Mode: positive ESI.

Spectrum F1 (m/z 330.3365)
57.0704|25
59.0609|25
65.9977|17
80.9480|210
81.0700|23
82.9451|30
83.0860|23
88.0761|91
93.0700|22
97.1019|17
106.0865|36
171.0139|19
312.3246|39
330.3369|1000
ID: Tentative composition C20H44NO2+. Retention time: 4.8 min.

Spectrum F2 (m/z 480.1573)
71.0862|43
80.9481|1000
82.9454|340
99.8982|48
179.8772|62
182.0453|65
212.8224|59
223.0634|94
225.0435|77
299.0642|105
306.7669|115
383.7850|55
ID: Tentative composition C23H25F3N3O3S+. Another ion of the same compound would help confirm this. Much of the strong signal is not assigned to this ion. Retention time: 5.2 min.

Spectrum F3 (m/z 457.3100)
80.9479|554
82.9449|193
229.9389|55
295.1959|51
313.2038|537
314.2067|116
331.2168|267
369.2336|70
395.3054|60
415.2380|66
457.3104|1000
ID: Tentative composition C29H43O4+. The selected precursor is its M+2 isotope peak. Retention time: 5.3 min.

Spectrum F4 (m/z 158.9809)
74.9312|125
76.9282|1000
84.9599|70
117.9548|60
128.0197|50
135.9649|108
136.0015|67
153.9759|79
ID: Reads as inorganic or metal-containing ion. A better scan would help confirm this. Estimated probability 0.70. Retention time: 5.4 min.

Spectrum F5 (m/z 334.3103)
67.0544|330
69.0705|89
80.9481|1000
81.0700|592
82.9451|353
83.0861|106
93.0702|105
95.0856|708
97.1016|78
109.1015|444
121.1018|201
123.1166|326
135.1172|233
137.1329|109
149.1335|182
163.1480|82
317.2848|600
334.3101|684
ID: Ion formula C22H40NO+; adduct and structure open. Estimated probability 1.00. Retention time: 5.6 min.
Assigned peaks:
67.0544: C5H7+
69.0705: C5H9+
81.0700: C6H9+
83.0861: C6H11+
93.0702: C7H9+
95.0856: C7H11+
97.1016: C7H13+
109.1015: C8H13+
121.1018: C9H13+
123.1166: C9H15+
135.1172: C10H15+
137.1329: C10H17+
149.1335: C11H17+
163.1480: C12H19+
317.2848: C22H37O+ (NH3 lost)
334.3101: C22H40NO+ precursor

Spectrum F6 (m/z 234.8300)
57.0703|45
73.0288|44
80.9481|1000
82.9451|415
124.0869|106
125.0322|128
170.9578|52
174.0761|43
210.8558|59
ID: Reads as inorganic or metal-containing ion. Estimated probability 0.80. Retention time: 5.7 min.

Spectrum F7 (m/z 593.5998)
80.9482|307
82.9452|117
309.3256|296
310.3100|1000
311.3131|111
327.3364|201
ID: Likely CCCCCCCCCCCCCCCCCC(=O)NCCNC(=O)CCCCCCCCCCCCCCCCC or a close isomer (C38H76N2O2, [M+H]+). Likely class: Fatty Acyls. Estimated probability 0.74. Retention time: 5.8 min.
Assigned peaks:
309.3256: C20H41N2+
310.3100: C20H40NO+
327.3364: C20H43N2O+
Possible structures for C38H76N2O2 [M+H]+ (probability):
74% CCCCCCCCCCCCCCCCCC(=O)NCCNC(=O)CCCCCCCCCCCCCCCCC
26% something else

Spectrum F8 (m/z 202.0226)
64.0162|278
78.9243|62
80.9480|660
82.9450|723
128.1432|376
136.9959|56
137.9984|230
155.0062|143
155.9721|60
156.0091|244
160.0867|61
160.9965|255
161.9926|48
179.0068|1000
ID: Not annotated. Retention time: 5.8 min.

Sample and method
Source given for the study: environmental samples
MS platform: Q Exactive
Preparation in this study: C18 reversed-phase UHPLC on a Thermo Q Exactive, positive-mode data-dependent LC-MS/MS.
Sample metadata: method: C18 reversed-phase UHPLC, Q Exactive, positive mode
Title: EMP 500 Metabolomics
Tags: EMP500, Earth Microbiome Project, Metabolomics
